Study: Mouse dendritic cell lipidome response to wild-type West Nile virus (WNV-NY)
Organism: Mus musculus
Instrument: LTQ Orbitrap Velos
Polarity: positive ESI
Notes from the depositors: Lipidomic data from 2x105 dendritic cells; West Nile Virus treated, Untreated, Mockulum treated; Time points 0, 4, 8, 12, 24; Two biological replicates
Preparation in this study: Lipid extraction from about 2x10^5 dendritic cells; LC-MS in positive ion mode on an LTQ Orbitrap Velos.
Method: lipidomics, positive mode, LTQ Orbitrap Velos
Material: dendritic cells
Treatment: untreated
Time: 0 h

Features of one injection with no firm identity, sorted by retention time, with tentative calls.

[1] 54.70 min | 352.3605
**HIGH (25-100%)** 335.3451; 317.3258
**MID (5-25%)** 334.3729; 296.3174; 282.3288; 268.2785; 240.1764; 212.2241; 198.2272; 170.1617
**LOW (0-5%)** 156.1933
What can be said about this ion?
Tentative composition C23H46NO+. This scan alone may not settle the call.

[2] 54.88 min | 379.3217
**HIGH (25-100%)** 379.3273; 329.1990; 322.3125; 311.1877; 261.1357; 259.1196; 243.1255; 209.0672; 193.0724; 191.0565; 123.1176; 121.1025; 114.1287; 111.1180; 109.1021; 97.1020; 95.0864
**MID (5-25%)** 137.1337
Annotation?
Small ions: 109.1021 C8H13+, 97.1020 C7H13+, 95.0864 C7H11+.

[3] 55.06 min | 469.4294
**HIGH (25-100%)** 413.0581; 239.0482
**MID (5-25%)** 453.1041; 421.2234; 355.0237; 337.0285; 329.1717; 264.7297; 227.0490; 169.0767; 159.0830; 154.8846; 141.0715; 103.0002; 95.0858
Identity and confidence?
Small ions: 141.0715 C11H9+, 95.0858 C7H11+.

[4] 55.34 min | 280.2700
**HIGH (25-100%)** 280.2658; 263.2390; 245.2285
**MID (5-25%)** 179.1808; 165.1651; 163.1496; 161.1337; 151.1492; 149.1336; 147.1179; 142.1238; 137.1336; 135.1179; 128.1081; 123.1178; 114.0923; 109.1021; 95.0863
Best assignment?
No annotation.

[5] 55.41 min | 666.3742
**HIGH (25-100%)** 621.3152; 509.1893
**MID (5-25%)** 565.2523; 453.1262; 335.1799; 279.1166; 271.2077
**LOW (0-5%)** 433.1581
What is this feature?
Neutral losses: C2H7N to 621.3152. Tentative formulas, best first: C35H58NO7P2+, score 0.42.

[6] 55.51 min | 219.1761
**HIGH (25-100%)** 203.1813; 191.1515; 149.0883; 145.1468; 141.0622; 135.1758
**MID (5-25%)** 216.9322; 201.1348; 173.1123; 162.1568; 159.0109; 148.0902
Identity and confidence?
The ion is C15H23O+. Some main peaks are unassigned, so the spectrum may be mixed.

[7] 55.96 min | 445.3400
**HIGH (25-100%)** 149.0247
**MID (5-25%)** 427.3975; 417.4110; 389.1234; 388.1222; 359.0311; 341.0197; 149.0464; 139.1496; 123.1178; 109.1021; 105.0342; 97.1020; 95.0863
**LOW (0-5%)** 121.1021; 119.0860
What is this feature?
Small ions: 109.1021 C8H13+, 97.1020 C7H13+, 95.0863 C7H11+.

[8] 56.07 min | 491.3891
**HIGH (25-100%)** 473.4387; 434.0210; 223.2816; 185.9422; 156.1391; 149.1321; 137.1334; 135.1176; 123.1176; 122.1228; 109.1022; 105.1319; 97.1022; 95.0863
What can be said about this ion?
Tentative composition C29H51N2O4+. Confidence 0.81.
Structure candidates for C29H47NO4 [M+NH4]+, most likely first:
  39% CC(=O)OC1CCC2(C)C(=C([N+](=O)[O-])CC3C2CCC2(C)C(C(C)CCCC(C)C)CCC32)C1
  9% CC(=O)OC1=C([N+](=O)[O-])CC2(C)C(CCC3C2CCC2(C)C(C(C)CCCC(C)C)CCC32)C1
  4% CC(=O)OC1CCC2(C)C(=C([N+](=O)[O-])CC3C2CCC2(C)C(CC(C)CCC(C)C)CCC32)C1
  48% not listed

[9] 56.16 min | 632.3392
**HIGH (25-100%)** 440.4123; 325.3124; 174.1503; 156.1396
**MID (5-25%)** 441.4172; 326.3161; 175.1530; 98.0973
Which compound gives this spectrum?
Small ions: 174.1503 C9H20NO2+, 156.1396 C9H18NO+, 98.0973 C6H12N+.

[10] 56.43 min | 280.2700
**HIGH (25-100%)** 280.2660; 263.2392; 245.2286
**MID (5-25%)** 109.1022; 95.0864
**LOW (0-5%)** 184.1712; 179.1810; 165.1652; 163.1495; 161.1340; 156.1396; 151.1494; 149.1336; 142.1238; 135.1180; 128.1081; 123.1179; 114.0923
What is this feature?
Unassigned.

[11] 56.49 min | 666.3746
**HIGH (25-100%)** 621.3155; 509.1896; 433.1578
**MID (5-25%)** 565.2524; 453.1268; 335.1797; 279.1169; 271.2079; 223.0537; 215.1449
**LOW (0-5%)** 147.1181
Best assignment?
Neutral losses: C2H7N to 621.3155. Tentative formulas, best first: C35H58NO7P2+, score 0.34.

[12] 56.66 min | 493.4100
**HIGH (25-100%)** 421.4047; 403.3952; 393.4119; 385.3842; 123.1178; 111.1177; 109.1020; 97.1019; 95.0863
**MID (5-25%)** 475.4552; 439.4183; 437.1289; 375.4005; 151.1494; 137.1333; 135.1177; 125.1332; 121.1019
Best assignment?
Small ions: 109.1020 C8H13+, 97.1019 C7H13+, 95.0863 C7H11+. Tentative formulas, best first: C34H53O2+, score 0.22.

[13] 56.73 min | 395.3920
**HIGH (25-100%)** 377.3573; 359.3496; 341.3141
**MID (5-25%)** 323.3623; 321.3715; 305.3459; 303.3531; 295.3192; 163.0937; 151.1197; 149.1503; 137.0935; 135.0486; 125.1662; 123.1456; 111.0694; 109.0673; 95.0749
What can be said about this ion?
The ion is C26H51O2+. This scan alone may not settle the call.

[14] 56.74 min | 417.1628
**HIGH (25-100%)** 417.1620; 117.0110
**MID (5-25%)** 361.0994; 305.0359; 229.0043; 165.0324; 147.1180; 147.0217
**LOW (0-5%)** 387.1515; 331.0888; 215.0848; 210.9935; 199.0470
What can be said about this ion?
Neutral losses: C4H8 to 361.0994. Peaks explained: 387.1515 C18H29O5P2+, 361.0994 C15H23O6P2+, 305.0359 C11H15O6P2+, 229.0043 C5H11O6P2+, 147.1180 C11H15+, 147.0217 C5H8O3P+. Tentatively CC(C)(C)c1ccc(OP2OCC3(COP(O)OC3)CO2)c(C(C)(C)C)c1 or a related isomer (C19H30O6P2, [M+H]+). Confidence 0.52.
Structure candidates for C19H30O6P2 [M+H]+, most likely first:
  35% CC(C)(C)c1ccc(OP2OCC3(COP(O)OC3)CO2)c(C(C)(C)C)c1
  3% CC(C)(C)c1cccc(C(C)(C)C)c1OP1OCC2(COP(O)OC2)CO1 (in silico)
  62% not listed

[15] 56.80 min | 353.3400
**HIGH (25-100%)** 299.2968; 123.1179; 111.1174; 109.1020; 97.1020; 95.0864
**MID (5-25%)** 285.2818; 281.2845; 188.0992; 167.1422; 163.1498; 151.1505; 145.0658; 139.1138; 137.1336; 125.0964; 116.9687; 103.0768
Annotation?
Small ions: 109.1020 C8H13+, 97.1020 C7H13+, 95.0864 C7H11+.

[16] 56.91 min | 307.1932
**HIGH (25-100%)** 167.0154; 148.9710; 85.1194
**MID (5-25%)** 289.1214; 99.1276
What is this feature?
The ion is C18H27O4+. This scan alone may not settle the call. Some main peaks are unassigned, so the spectrum may be mixed.

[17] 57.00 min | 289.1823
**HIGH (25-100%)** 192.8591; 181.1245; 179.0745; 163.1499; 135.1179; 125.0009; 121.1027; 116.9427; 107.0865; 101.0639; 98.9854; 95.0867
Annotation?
Assigned ions: 121.1027 C9H13+, 95.0867 C7H11+. Tentative composition C18H25O3+. Confidence 0.87.
Structure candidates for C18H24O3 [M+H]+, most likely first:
  17% COC(=O)C1(C)CCC2C(CCC3=CC(=O)C=CC32C)C1
  14% CC1C2CCC3=CC(=O)C=CC3(C)C2CCC1(C)C(=O)O
  12% CC1(C)CCC2C(CCC3=CC(=O)C=CC32C)C1C(=O)O
  6% 5-[(3,5-dimethyl-1-adamantyl)oxy]benzene-1,3-diol, CC12CC3CC(C)(C1)CC(Oc1cc(O)cc(O)c1)(C3)C2
  5% 4-[(3,5-dimethyl-1-adamantyl)oxy]benzene-1,2-diol, CC12CC3CC(C)(C1)CC(Oc1ccc(O)c(O)c1)(C3)C2
  46% not listed

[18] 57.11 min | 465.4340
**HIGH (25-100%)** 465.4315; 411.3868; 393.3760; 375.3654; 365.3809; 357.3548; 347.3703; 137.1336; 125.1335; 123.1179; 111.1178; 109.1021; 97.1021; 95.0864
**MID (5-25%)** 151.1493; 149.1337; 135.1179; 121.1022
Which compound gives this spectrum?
Fragment formulas: 97.1021 C7H13+, 95.0864 C7H11+. Tentative composition C30H57O3+. Confidence 0.58.

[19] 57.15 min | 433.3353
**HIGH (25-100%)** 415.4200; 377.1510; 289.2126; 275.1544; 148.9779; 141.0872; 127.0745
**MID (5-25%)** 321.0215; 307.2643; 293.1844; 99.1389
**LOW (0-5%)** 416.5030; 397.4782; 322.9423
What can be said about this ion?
Tentative composition C27H45O4+. Some main peaks are unassigned, so the spectrum may be mixed.

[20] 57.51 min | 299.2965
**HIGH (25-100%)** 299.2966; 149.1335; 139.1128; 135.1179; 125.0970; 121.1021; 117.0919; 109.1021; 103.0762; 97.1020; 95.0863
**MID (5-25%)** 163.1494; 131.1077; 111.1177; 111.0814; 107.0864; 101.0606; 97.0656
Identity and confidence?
Fragment formulas: 103.0762 C5H11O2+, 97.1020 C7H13+. Tentatively Methyl stearate, CCCCCCCCCCCCCCCCCC(=O)OC or a related isomer (C19H38O2, [M+H]+). Class: Fatty Acyls. Confidence 0.51.
Structure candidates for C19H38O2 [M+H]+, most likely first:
  29% Methyl stearate, CCCCCCCCCCCCCCCCCC(=O)OC
  3% FA 19:0, CCCCCCCCCCCCCCCCCCC(=O)O
  68% not listed

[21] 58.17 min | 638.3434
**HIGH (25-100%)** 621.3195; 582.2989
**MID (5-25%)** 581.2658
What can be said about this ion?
Tentative composition C33H54NO7P2+. Another ion of the same compound would help confirm this. Some main peaks are unassigned, so the spectrum may be mixed.

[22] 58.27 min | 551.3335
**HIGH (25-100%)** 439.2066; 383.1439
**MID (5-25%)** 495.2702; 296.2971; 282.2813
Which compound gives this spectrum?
Neutral losses: C4H8 to 495.2702. Assigned ions: 439.2066 C26H32O4P+, 383.1439 C22H24O4P+. Tentatively bis(2,4-ditert-butylphenyl) phenyl phosphate, CC(C)(C)c1ccc(OP(=O)(Oc2ccccc2)Oc2ccc(C(C)(C)C)cc2C(C)(C)C)c(C(C)(C)C)c1 or a related isomer (C34H47O4P, [M+H]+). Class: Organic phosphoric acids and derivatives. Confidence 0.52.
Structure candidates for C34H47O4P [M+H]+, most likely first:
  40% bis(2,4-ditert-butylphenyl) phenyl phosphate, CC(C)(C)c1ccc(OP(=O)(Oc2ccccc2)Oc2ccc(C(C)(C)C)cc2C(C)(C)C)c(C(C)(C)C)c1
  60% not listed

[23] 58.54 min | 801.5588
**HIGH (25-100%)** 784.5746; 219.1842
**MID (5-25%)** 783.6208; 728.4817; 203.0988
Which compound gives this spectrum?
Tentative composition C48H73N4O6+. Another ion of the same compound would help confirm this. Confidence 0.70.

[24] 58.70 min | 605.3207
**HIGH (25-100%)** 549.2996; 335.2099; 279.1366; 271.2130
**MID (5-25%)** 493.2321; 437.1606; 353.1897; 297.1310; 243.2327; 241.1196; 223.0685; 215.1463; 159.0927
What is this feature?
The ion is C33H51O6P2+. This scan alone may not settle the call.

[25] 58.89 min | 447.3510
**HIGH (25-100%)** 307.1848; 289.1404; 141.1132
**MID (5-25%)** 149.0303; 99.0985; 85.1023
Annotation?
Tentative composition C28H47O4+. The call may need more than this one scan. Some main peaks are unassigned, so the spectrum may be mixed.
